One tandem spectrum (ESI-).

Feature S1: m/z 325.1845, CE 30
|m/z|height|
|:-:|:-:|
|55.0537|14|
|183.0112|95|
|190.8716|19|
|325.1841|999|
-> Tentative composition C18H29O3S-. tR 53.8 min.

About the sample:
Species named by the depositors: Reticulitermes speratus
MS platform: Q Exactive
Run details: tissue: Queen food; isolate: QF_MT552; organism: Reticulitermes speratus
Repository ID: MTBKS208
